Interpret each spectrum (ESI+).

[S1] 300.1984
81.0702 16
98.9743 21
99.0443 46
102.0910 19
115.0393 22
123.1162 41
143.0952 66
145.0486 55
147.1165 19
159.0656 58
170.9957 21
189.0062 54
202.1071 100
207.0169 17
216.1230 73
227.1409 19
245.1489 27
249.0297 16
By mass alone: 123.1162 C9H15+, 102.0910 C5H12NO+, 99.0443 C5H7O2+, 81.0702 C6H9+. No formula scored well. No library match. Retention 171 s.

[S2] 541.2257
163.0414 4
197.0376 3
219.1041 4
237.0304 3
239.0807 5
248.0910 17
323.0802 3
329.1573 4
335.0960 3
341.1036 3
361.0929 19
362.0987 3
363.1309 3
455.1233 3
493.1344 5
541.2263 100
Composition C24H38NaO12+; not identified further. A better scan would help confirm this. Retention 172 s.

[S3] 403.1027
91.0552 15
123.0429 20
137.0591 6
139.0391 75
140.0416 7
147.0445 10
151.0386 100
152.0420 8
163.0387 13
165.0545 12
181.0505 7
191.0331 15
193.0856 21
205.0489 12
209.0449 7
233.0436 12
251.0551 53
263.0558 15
C20H19O9+; most likely C20H18O9 as [M+H]+. No structure assigned. Confidence 0.88. Retention 175 s.
Structure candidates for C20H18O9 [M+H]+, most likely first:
  O=C1COC(Cc2c(O)cc(O)c3c2OC(c2ccc(O)c(O)c2)C(O)C3)=C1O, p=0.43
  O=C1COC(Cc2c(O)cc3c(c2O)CC(O)C(c2ccc(O)c(O)c2)O3)=C1O, p=0.18
  none of these, p=0.39
Peak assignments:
  263.0558: C13H11O6+
  251.0551: C12H11O6+
  233.0436: C12H9O5+
  209.0449: C10H9O5+
  205.0489: C11H9O4+
  193.0856: C11H13O3+
  191.0331: C10H7O4+
  165.0545: C9H9O3+
  163.0387: C9H7O3+
  151.0386: C8H7O3+
  147.0445: C9H7O2+
  139.0391: C7H7O3+
  137.0591: C8H9O2+

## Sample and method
Source given for the study: food metagenome
Mass spectrometer: maXis
Material: food and beverage
Method: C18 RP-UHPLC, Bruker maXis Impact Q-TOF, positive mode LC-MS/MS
Extract: ethanol
Project: Global Foodomics dataset 3500
